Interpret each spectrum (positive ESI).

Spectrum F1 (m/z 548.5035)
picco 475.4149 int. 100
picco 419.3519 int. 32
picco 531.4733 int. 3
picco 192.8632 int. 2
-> [M+NH4]+ of C35H62O3; probably Irganox 1076, CCCCCCCCCCCCCCCCCCOC(=O)CCc1cc(C(C)(C)C)c(O)c(C(C)(C)C)c1 or a near isomer. It comes off at 18.3 min.
Fragment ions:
  m/z 475.4149 C31H55O3+ (loss of C4H11N)
  m/z 419.3519 C27H47O3+ (loss of C8H19N)
Ranked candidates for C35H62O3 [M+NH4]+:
  Irganox 1076, CCCCCCCCCCCCCCCCCCOC(=O)CCc1cc(C(C)(C)C)c(O)c(C(C)(C)C)c1 (74%)
  octadecyl 3-(2,3-ditert-butyl-4-hydroxyphenyl)propanoate, CCCCCCCCCCCCCCCCCCOC(=O)CCc1ccc(O)c(C(C)(C)C)c1C(C)(C)C (3%)
  not listed (23%)

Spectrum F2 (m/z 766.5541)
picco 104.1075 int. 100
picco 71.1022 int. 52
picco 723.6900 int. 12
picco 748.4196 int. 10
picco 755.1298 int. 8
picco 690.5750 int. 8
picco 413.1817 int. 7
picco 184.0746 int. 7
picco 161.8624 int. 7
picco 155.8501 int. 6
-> Tentative composition C42H82KNO6P+. This ion alone may not settle the call. It comes off at 18.7 min.
Fragment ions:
  m/z 104.1075 C5H14NO+

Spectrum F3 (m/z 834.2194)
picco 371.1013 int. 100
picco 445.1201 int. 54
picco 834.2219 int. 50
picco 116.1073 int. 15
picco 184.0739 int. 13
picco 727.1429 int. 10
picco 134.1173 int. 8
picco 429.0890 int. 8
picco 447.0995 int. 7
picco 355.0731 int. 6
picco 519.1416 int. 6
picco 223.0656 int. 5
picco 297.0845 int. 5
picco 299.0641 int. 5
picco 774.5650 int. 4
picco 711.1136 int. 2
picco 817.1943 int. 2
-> Reads as siloxane background ion. A better scan would help confirm this. It comes off at 18.0 min.

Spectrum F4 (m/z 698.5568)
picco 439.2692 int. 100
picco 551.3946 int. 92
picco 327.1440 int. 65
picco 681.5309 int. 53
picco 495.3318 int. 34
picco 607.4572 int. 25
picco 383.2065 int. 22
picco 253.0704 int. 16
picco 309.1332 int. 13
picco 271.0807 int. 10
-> Tentative composition C40H76NO8+. A better scan would help confirm this. Much of the strong signal is not assigned to this ion. It comes off at 17.8 min.

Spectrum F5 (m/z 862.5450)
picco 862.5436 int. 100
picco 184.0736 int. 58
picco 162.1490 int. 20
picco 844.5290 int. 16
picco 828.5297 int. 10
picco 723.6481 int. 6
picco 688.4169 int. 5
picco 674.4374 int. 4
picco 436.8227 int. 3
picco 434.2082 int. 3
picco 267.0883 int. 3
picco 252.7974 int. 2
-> Precursor loses H2O to 844.5290. Fragments with one fitting formula: 162.1490 C8H20NO2+. It comes off at 17.8 min.

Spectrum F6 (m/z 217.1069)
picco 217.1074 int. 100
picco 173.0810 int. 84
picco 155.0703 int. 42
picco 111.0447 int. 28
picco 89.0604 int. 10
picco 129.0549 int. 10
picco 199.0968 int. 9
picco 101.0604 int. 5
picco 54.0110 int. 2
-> Likely formula C10H16O5 ([M+H]+, ion C10H17O5+). A better scan would help confirm this. It comes off at 18.5 min.
Fragment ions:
  m/z 217.1074 C10H17O5+ (precursor)
  m/z 199.0968 C10H15O4+ (loss of H2O)
  m/z 173.0810 C8H13O4+ (loss of C2H4O)
  m/z 155.0703 C8H11O3+ (loss of C2H6O2)
  m/z 129.0549 C6H9O3+ (loss of C4H8O2)
  m/z 111.0447 C6H7O2+ (loss of C4H10O3)
  m/z 101.0604 C5H9O2+ (loss of C5H8O3)
  m/z 89.0604 C4H9O2+ (loss of C6H8O3)
Ranked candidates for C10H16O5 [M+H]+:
  Lactone G (AA-DEG), O=C1CCCCC(=O)OCCOCCO1 (45%)
  not listed (55%)

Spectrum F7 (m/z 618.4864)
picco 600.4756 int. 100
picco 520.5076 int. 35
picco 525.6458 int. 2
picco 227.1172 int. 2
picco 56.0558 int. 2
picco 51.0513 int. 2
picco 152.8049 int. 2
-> Ranked ion formulas (unconfirmed): C34H69NO6P+, score 0.74. If right, neutral C34H68NO6P, [M+H]+. Assuming C34H69NO6P+: main product ions: 600.4756 C34H67NO5P+, 520.5076 C34H66NO2+. Precursor loses H2O to 600.4756, H3PO4 to 520.5076. It comes off at 18.0 min.

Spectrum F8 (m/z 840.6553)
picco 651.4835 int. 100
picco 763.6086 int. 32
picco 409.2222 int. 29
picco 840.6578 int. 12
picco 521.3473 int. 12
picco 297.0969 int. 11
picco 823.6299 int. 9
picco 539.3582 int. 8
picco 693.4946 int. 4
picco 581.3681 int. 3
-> Tentative composition C48H90NO10+. A better scan would help confirm this. It comes off at 18.5 min.
Fragment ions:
  m/z 840.6578 C48H90NO10+ (precursor)
  m/z 823.6299 C48H87O10+ (loss of NH3)
  m/z 763.6086 C46H83O8+ (loss of C2H7NO2)
  m/z 651.4835 C38H67O8+ (loss of C10H23NO2)
  m/z 539.3582 C30H51O8+
  m/z 409.2222 C22H33O7+
  m/z 297.0969 C14H17O7+

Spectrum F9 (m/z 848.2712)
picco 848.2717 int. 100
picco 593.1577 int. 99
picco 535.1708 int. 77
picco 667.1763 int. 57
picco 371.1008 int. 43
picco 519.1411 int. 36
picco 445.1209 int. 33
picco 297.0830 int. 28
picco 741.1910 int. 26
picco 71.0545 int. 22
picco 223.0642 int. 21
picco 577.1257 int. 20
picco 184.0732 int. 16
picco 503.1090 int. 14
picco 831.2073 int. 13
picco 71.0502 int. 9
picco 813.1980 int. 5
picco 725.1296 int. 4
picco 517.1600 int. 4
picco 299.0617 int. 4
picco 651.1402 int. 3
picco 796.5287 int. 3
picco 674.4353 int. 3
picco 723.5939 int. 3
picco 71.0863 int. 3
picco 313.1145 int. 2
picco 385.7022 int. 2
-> Reads as siloxane background ion. A better scan would help confirm this. It comes off at 18.6 min.

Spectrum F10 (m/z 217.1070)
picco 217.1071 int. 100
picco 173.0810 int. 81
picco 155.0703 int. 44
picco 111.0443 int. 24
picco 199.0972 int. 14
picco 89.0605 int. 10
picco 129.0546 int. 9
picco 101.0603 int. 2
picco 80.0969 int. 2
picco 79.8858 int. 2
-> Tentative composition C10H17O5+. A better scan would help confirm this. It comes off at 18.7 min.
Fragment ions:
  m/z 217.1071 C10H17O5+ (precursor)
  m/z 199.0972 C10H15O4+ (loss of H2O)
  m/z 173.0810 C8H13O4+ (loss of C2H4O)
  m/z 155.0703 C8H11O3+ (loss of C2H6O2)
  m/z 129.0546 C6H9O3+ (loss of C4H8O2)
  m/z 111.0443 C6H7O2+ (loss of C4H10O3)
  m/z 89.0605 C4H9O2+ (loss of C6H8O3)
Ranked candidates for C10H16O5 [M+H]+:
  Lactone G (AA-DEG), O=C1CCCCC(=O)OCCOCCO1 (45%)
  not listed (55%)

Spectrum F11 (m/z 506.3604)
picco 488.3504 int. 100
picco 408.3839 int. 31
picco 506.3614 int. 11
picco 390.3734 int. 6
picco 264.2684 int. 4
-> Likely formula C26H52NO6P ([M+H]+, ion C26H53NO6P+). It comes off at 18.4 min.
Fragment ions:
  m/z 506.3614 C26H53NO6P+ (precursor)
  m/z 488.3504 C26H51NO5P+ (loss of H2O)
  m/z 408.3839 C26H50NO2+ (loss of H3PO4)
  m/z 264.2684 C18H34N+

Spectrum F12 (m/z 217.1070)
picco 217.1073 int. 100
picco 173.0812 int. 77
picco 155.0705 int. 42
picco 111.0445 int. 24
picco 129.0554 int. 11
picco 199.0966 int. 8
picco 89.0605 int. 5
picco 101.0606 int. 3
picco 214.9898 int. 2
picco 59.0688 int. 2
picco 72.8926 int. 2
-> Tentatively Lactone G (AA-DEG), O=C1CCCCC(=O)OCCOCCO1 or a related isomer (C10H16O5, [M+H]+). It comes off at 17.8 min.
Fragment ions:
  m/z 217.1073 C10H17O5+ (precursor)
  m/z 199.0966 C10H15O4+ (loss of H2O)
  m/z 173.0812 C8H13O4+ (loss of C2H4O)
  m/z 155.0705 C8H11O3+ (loss of C2H6O2)
  m/z 129.0554 C6H9O3+ (loss of C4H8O2)
  m/z 111.0445 C6H7O2+ (loss of C4H10O3)
  m/z 101.0606 C5H9O2+ (loss of C5H8O3)
  m/z 89.0605 C4H9O2+ (loss of C6H8O3)
Ranked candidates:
  Lactone G (AA-DEG), O=C1CCCCC(=O)OCCOCCO1 as [M+H]+ (32%)
  bis(2-hydroxyethyl) hexanedioate, O=C(CCCCC(=O)OCCO)OCCO as [M+H-H2O]+ (7%)
  6-[2-(2-hydroxyethoxy)ethoxy]-6-oxohexanoic acid, O=C(O)CCCCC(=O)OCCOCCO as [M+H-H2O]+ (6%)
  not listed (55%)

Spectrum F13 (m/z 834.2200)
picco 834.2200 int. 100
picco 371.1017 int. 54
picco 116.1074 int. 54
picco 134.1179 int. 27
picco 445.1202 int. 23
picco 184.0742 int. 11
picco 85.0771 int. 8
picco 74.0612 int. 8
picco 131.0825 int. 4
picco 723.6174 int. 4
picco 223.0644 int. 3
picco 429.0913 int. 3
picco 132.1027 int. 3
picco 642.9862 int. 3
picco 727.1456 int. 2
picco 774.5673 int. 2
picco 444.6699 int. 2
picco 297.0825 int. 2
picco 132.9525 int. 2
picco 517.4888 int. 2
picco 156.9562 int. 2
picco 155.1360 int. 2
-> Reads as siloxane background ion. A better scan would help confirm this. It comes off at 17.8 min.

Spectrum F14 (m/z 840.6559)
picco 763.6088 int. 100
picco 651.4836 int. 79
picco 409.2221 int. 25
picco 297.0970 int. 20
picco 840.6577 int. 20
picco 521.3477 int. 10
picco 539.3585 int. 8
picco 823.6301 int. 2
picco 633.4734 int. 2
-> Tentative composition C48H90NO10+. A better scan would help confirm this. It comes off at 18.7 min.
Fragment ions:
  m/z 840.6577 C48H90NO10+ (precursor)
  m/z 763.6088 C46H83O8+ (loss of C2H7NO2)
  m/z 651.4836 C38H67O8+ (loss of C10H23NO2)
  m/z 539.3585 C30H51O8+
  m/z 409.2221 C22H33O7+
  m/z 297.0970 C14H17O7+

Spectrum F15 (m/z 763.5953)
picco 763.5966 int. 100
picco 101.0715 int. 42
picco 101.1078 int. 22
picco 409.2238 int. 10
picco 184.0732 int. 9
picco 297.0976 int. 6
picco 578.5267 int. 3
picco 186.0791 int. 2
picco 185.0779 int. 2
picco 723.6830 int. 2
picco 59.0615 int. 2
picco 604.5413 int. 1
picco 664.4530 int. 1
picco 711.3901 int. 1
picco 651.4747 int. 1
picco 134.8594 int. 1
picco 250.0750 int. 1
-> Fragments with one fitting formula: 101.1078 C5H13N2+, 101.0715 C4H9N2O+. It comes off at 18.6 min.

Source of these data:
Instrument: Q Exactive
This injection: run type: standard; material: lipid standard mix
Data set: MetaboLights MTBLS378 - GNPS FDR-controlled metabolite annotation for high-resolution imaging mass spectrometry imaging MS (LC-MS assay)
Keywords: GNPS Metabolomics MetaboLights
